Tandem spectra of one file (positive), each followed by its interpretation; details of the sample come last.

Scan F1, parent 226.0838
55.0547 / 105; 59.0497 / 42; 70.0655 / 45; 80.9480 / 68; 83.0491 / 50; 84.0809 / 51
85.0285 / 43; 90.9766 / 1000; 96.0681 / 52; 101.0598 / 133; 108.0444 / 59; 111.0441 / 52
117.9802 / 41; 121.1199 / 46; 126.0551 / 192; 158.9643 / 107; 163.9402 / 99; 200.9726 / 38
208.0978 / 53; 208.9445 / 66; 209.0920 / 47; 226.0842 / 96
Ion formula C12H13NNaO2+; adduct and structure open. This ion alone may not settle the call. Some main peaks are unassigned, so the spectrum may be mixed. Observed at 23 s.

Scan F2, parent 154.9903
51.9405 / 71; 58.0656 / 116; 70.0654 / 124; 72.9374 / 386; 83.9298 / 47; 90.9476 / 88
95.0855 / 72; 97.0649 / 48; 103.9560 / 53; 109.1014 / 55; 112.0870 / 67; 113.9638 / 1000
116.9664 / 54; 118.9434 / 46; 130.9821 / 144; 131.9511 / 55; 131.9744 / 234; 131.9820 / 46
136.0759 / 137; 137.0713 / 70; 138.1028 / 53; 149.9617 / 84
Reads as inorganic or metal-containing ion. Observed at 21 s.

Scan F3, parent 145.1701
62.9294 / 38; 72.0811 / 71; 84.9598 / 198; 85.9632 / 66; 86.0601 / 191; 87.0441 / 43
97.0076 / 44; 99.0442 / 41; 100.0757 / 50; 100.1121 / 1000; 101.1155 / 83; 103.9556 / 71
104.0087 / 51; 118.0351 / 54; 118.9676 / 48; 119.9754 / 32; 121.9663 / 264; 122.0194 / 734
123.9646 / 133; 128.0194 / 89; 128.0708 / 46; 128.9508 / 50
C8H21N2+; most likely C8H20N2 as [M+H]+. No structure assigned. Some main peaks are unassigned, so the spectrum may be mixed. Observed at 25 s.

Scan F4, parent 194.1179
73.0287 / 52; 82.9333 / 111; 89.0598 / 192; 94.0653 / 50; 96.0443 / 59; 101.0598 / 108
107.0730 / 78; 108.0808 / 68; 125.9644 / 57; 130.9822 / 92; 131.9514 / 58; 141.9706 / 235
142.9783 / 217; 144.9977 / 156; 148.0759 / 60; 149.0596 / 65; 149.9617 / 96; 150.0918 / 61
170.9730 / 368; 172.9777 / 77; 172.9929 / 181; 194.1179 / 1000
Tentative composition C11H16NO2+. A better scan would help confirm this. Observed at 19 s.

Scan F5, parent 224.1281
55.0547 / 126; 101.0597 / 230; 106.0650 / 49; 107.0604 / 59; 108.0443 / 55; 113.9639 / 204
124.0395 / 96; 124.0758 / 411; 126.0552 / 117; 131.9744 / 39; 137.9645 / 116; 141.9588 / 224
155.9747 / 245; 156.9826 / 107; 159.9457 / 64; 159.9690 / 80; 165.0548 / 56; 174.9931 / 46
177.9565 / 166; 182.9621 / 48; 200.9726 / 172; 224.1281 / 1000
Ion formula C12H18NO3+; adduct and structure open. Observed at 20 s.

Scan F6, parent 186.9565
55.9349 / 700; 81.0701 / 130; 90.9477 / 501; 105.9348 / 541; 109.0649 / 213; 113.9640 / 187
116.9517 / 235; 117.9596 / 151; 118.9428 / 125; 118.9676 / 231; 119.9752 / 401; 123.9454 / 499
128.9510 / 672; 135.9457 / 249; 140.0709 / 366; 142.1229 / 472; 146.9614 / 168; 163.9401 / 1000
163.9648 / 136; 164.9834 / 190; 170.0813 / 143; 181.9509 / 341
Reads as inorganic or metal-containing ion. Observed at 26 s.

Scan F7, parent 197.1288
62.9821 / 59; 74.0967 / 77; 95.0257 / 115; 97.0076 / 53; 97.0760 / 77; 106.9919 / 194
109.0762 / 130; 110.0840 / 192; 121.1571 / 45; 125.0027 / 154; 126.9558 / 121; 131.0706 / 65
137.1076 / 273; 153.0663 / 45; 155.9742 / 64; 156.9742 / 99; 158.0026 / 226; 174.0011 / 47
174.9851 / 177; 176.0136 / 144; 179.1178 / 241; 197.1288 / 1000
Ion formula C10H17N2O2+; adduct and structure open. A better scan would help confirm this. Observed at 27 s.

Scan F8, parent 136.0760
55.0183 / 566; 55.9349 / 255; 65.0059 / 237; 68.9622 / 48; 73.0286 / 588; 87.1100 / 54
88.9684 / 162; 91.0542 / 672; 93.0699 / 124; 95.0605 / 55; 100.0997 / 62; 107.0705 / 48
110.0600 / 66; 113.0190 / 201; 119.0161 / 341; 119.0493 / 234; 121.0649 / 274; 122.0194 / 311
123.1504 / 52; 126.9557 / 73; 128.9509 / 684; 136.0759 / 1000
Ion formula C8H10NO+; adduct and structure open. A better scan would help confirm this. Observed at 19 s.

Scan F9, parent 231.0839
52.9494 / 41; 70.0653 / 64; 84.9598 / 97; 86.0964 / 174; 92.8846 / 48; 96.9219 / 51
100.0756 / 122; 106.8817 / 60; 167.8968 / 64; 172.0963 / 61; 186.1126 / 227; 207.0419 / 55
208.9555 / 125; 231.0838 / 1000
Low-mass fragments fit 100.0756 C5H10NO+, 70.0653 C4H8N+. Possible markers: 70.0653 (proline immonium). No confident formula. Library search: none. Observed at 20 s.

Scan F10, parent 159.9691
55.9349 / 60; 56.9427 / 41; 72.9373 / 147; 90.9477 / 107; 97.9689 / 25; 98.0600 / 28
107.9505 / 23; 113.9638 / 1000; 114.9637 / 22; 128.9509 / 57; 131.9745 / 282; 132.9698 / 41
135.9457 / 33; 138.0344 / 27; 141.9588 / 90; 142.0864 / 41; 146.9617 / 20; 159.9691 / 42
Reads as inorganic or metal-containing ion. Observed at 25 s.

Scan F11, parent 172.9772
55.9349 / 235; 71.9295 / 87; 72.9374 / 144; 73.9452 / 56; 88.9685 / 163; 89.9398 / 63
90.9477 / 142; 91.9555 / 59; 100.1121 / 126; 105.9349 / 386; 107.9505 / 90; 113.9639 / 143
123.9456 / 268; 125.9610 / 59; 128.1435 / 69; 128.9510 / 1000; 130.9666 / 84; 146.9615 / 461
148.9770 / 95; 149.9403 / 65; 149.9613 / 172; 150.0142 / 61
Reads as inorganic or metal-containing ion. Observed at 23 s.

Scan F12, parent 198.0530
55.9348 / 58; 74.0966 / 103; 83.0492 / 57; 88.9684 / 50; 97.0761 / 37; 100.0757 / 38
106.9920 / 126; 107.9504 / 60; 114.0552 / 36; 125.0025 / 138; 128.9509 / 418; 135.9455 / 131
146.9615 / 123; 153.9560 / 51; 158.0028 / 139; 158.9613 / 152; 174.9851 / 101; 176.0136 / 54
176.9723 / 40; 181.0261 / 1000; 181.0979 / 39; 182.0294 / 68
Tentative composition C10H9NNaO2+. This ion alone may not settle the call. Some main peaks are unassigned, so the spectrum may be mixed. Observed at 24 s.

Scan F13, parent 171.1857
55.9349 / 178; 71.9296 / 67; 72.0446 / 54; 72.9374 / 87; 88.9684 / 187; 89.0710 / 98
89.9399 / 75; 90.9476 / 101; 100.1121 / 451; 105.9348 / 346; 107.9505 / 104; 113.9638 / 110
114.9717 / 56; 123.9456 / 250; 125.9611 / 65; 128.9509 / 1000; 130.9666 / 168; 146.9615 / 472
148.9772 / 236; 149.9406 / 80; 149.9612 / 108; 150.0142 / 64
Reads as inorganic or metal-containing ion. Observed at 23 s.

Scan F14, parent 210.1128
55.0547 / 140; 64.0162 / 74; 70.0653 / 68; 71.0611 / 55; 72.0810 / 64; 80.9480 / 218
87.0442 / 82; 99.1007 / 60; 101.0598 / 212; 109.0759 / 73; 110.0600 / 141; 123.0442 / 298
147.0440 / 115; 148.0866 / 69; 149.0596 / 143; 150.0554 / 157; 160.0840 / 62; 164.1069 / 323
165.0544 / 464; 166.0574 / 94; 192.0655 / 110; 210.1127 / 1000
C11H16NO3+; most likely C11H15NO3 as [M+H]+. No structure assigned. Observed at 22 s.
Peak formulas, by exact mass: 210.1127 C11H16NO3+ (precursor); 165.0544 C9H9O3+ (loss of C2H7N); 164.1069 C10H14NO+ (loss of CH2O2); 150.0554 C8H8NO2+ (loss of C3H8O); 149.0596 C9H9O2+ (loss of C2H7NO); 147.0440 C9H7O2+ (loss of C2H9NO); 123.0442 C7H7O2+ (loss of C4H9NO); 110.0600 C6H8NO+; 101.0598 C5H9O2+; 87.0442 C4H7O2+; 72.0810 C4H10N+; 70.0653 C4H8N+; 55.0547 C4H7+

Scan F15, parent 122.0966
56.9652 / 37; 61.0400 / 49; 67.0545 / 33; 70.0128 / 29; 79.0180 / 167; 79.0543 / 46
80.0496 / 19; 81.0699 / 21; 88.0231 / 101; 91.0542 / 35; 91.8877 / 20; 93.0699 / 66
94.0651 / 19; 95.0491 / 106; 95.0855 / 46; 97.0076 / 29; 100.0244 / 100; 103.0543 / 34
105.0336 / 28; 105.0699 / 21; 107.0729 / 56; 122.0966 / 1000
Ion formula C8H12N+; adduct and structure open. A better scan would help confirm this. Observed at 22 s.

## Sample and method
Sample origin: Homo sapiens
Mass spectrometer: Q Exactive
Sample: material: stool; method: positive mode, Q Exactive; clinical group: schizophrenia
Project: Schizophrenia and aging study
